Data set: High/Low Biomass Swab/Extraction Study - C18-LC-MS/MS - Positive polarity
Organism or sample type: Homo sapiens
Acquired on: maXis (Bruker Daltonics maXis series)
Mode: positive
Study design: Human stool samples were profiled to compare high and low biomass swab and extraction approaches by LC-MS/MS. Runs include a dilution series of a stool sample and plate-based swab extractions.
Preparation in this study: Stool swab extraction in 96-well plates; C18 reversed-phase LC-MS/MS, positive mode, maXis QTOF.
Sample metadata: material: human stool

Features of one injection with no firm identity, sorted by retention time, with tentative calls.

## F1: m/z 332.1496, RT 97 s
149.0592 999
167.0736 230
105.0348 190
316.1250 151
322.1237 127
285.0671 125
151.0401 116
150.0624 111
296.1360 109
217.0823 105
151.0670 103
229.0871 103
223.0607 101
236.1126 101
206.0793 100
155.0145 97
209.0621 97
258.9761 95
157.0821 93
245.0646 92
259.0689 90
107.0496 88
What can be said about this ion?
Ion formula probably C18H22NO5+. Estimated probability 0.84.
Structure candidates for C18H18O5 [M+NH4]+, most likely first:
- Diethylene glycol dibenzoate, O=C(OCCOCCOC(=O)c1ccccc1)c1ccccc1 (14%)
- something else (86%)

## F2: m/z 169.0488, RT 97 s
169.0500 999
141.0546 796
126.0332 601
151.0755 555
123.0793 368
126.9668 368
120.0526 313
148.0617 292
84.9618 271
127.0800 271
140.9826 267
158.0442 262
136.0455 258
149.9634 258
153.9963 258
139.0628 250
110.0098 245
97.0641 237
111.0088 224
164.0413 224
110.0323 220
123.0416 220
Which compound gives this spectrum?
Losses from the precursor: CO to 141.0546. Ion formula probably C8H9O4+. A better scan would help confirm this. Some main peaks are unassigned, so the spectrum may be mixed.

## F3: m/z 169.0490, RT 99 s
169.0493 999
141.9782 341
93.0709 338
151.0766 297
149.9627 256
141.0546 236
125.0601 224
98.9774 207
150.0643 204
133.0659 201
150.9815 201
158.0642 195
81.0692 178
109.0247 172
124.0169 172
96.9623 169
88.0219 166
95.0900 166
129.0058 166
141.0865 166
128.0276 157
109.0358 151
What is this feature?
Losses from the precursor: CO to 141.0546, CO2 to 125.0601. Ion formula probably C8H9O4+. A better scan would help confirm this. Some main peaks are unassigned, so the spectrum may be mixed.

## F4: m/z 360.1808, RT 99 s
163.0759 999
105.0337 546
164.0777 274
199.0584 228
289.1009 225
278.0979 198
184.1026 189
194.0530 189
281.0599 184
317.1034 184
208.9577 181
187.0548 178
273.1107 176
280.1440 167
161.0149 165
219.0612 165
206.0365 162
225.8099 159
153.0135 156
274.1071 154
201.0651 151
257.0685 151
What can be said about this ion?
Ion formula probably C20H26NO5+. Some main peaks are unassigned, so the spectrum may be mixed.

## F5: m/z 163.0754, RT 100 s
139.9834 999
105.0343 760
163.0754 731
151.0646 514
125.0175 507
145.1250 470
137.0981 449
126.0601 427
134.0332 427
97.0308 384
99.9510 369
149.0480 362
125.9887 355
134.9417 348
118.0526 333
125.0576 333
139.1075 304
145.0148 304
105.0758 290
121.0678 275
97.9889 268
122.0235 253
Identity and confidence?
Ion formula probably C10H11O2+. A better scan would help confirm this. Some main peaks are unassigned, so the spectrum may be mixed.

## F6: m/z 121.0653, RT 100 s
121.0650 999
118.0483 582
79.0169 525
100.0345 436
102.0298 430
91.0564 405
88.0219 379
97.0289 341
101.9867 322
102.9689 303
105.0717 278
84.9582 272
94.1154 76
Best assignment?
Ion formula probably C8H9O+. The call may need more than this one scan. Some main peaks are unassigned, so the spectrum may be mixed.

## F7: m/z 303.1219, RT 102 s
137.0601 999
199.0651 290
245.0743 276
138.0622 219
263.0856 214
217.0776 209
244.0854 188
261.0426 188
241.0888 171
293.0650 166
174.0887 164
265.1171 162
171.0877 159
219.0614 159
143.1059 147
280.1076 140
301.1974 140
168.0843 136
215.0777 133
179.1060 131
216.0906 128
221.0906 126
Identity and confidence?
Ion formula probably C17H19O5+. A better scan would help confirm this. Some main peaks are unassigned, so the spectrum may be mixed.

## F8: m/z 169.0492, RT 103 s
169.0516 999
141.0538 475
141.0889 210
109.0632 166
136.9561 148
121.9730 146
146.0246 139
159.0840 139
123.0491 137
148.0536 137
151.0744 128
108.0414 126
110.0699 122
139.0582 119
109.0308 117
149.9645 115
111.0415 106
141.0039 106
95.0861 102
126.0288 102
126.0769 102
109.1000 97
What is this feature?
Losses from the precursor: CO to 141.0538.

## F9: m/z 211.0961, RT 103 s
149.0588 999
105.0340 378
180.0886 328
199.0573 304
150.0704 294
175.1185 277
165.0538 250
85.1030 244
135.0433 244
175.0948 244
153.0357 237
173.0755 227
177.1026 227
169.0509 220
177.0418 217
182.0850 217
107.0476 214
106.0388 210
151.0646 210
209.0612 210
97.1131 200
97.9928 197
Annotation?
Losses from the precursor: C2H6O to 165.0538. Assigned ions: 169.0509 C8H9O4+, 165.0538 C9H9O3+, 149.0588 C9H9O2+, 135.0433 C8H7O2+, 105.0340 C7H5O+. Ion formula probably C11H15O4+. Some main peaks are unassigned, so the spectrum may be mixed.

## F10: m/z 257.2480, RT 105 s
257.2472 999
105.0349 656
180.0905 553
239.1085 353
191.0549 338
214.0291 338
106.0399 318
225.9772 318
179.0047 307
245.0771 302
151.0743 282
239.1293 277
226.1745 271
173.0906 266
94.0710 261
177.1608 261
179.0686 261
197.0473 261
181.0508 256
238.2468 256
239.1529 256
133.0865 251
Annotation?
Ion formula probably C16H33O2+. Some main peaks are unassigned, so the spectrum may be mixed.

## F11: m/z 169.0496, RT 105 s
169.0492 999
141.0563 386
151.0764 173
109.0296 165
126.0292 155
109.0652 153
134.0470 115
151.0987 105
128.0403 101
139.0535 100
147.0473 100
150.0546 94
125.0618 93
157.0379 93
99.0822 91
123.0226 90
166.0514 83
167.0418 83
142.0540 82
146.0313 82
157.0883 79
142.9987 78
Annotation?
Ion formula probably C8H9O4+.

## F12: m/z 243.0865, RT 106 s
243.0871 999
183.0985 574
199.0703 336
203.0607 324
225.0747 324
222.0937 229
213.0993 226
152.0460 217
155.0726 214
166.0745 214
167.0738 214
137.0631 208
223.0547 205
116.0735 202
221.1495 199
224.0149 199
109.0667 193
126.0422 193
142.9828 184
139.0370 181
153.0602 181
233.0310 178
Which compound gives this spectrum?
Losses from the precursor: H2O to 225.0747. Ion formula probably C11H15O6+. A better scan would help confirm this. Some main peaks are unassigned, so the spectrum may be mixed.

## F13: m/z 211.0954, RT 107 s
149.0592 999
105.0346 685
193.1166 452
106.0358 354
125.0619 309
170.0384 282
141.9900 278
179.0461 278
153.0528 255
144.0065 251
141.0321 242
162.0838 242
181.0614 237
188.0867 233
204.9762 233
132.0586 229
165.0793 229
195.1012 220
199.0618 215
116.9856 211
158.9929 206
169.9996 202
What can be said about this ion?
Ion formula probably C11H15O4+. A better scan would help confirm this. Some main peaks are unassigned, so the spectrum may be mixed.

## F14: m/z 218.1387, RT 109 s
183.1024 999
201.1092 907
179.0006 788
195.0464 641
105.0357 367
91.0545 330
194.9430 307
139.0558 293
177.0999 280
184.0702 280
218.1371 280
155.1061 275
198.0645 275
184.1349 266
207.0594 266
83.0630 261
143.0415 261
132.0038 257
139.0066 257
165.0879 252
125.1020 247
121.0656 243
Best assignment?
Losses from the precursor: H2O + NH3 to 183.1024. Fragment formulas: 183.1024 C10H15O3+, 155.1061 C9H15O2+, 91.0545 C7H7+. Composition C10H20NO4+; not identified further. Some main peaks are unassigned, so the spectrum may be mixed.

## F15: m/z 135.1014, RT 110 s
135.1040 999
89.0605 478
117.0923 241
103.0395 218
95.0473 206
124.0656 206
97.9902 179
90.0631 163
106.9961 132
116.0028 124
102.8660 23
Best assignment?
Losses from the precursor: C2H6O to 89.0605. By mass alone: 117.0923 C6H13O2+, 89.0605 C4H9O2+. Possible markers: 89.0605 (polyethylene glycol unit).

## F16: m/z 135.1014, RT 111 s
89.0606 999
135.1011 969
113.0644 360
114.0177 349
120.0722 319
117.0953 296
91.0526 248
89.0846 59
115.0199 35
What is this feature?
Ion C6H15O3+, likely [M+H]+ of C6H14O3; structure open.

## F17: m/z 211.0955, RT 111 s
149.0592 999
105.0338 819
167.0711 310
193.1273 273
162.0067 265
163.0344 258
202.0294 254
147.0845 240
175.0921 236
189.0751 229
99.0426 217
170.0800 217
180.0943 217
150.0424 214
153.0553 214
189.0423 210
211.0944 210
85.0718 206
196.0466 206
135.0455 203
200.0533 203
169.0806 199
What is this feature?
Ion formula probably C11H15O4+. A better scan would help confirm this. Some main peaks are unassigned, so the spectrum may be mixed.

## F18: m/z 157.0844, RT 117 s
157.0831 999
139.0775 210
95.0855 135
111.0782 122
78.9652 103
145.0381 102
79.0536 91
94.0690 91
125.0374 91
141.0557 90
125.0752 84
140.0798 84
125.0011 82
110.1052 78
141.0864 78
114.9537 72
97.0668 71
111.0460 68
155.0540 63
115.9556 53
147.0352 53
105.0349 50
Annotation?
Losses from the precursor: CH2O2 to 111.0782. Ion formula probably C6H14NaO3+. Another ion of the same compound would help confirm this.

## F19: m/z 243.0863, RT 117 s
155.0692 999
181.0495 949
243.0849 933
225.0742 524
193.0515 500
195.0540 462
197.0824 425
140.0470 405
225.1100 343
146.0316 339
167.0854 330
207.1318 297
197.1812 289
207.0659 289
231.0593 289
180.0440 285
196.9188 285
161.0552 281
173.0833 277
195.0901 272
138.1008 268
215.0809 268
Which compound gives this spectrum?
Losses from the precursor: H2O to 225.0742, 2 H2O to 207.0659. Composition C11H15O6+; not identified further. Some main peaks are unassigned, so the spectrum may be mixed.

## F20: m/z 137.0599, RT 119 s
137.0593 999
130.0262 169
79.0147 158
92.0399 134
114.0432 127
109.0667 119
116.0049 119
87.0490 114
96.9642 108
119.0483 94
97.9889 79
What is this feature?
Losses from the precursor: H2O to 119.0483. Ion C8H9O2+, likely [M+H]+ of C8H8O2; structure open.

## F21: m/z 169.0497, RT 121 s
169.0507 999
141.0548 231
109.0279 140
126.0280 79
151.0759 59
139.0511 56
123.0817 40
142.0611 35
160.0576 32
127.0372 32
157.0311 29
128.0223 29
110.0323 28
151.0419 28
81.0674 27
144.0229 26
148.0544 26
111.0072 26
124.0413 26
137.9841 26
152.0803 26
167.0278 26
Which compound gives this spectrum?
Losses from the precursor: CO to 141.0548, C2H4O2 to 109.0279. Main product ions: 141.0548 C7H9O3+, 109.0279 C6H5O2+. Ion C8H9O4+, likely [M+H]+ of C8H8O4; structure open.

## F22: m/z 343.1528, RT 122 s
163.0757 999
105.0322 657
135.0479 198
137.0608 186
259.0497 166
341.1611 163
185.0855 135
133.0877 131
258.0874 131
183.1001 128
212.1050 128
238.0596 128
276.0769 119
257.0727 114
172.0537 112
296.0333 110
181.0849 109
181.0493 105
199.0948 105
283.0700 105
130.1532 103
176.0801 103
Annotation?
Tentatively Di(propylene glycol) dibenzoate, CC(COCC(C)OC(=O)c1ccccc1)OC(=O)c1ccccc1 or a related isomer (C20H22O5, [M+H]+). A better scan would help confirm this. Estimated probability 0.67.
Structure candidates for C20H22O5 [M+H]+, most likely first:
- Di(propylene glycol) dibenzoate, CC(COCC(C)OC(=O)c1ccccc1)OC(=O)c1ccccc1 (44%)
- 2-(2-benzoyloxypropoxy)propyl benzoate, CC(COC(=O)c1ccccc1)OCC(C)OC(=O)c1ccccc1 (8%)
- 3-(3-benzoyloxypropoxy)propyl benzoate, O=C(OCCCOCCCOC(=O)c1ccccc1)c1ccccc1 (6%)
- something else (42%)
